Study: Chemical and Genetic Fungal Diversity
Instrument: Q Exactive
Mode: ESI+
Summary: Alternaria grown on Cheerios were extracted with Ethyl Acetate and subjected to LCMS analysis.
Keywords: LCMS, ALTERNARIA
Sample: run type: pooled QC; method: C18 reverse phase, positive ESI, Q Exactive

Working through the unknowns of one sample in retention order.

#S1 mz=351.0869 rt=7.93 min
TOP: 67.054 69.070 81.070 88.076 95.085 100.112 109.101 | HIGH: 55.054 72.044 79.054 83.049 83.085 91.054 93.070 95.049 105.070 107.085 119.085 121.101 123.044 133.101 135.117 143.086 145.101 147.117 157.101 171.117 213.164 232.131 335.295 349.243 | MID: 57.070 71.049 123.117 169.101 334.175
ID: By mass alone: 147.117 C11H15+, 145.101 C11H13+, 143.086 C11H11+, 135.117 C10H15+, 133.101 C10H13+, 123.117 C9H15+, 121.101 C9H13+, 119.085 C9H11+, 109.101 C8H13+, 107.085 C8H11+, 105.070 C8H9+, 100.112 C6H14N+, 95.085 C7H11+, 93.070 C7H9+, 91.054 C7H7+, 88.076 C4H10NO+, 83.085 C6H11+, 81.070 C6H9+, 79.054 C6H7+, 72.044 C3H6NO+, 71.049 C4H7O+, 69.070 C5H9+, 67.054 C5H7+, 57.070 C4H9+, 55.054 C4H7+. Often a marker: 91.054 (benzyl or tropylium); isomers are possible.

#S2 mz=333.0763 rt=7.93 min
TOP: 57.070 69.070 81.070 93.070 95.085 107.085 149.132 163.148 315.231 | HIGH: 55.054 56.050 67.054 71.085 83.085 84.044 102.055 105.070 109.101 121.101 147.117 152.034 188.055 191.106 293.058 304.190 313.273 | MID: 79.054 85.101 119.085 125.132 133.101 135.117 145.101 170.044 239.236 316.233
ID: Ion formula probably C20H13O5+. The call may need more than this one scan.

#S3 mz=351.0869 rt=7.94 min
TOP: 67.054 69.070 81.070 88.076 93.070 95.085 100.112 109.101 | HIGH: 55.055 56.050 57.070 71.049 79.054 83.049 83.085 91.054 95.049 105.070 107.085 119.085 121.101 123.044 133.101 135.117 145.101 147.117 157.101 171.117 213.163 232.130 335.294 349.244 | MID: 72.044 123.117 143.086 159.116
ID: By mass alone: 159.116 C12H15+, 147.117 C11H15+, 145.101 C11H13+, 143.086 C11H11+, 135.117 C10H15+, 133.101 C10H13+, 123.117 C9H15+, 121.101 C9H13+, 119.085 C9H11+, 109.101 C8H13+, 107.085 C8H11+, 105.070 C8H9+, 100.112 C6H14N+, 95.085 C7H11+, 93.070 C7H9+, 91.054 C7H7+, 88.076 C4H10NO+, 83.085 C6H11+, 81.070 C6H9+, 79.054 C6H7+, 72.044 C3H6NO+, 69.070 C5H9+, 67.054 C5H7+, 57.070 C4H9+, 56.050 C3H6N+, 55.055 C4H7+. Often a marker: 91.054 (benzyl or tropylium); isomers are possible. Candidate ion formulas, none certain: C20H16ClN2O2+ (100% of fragment height).
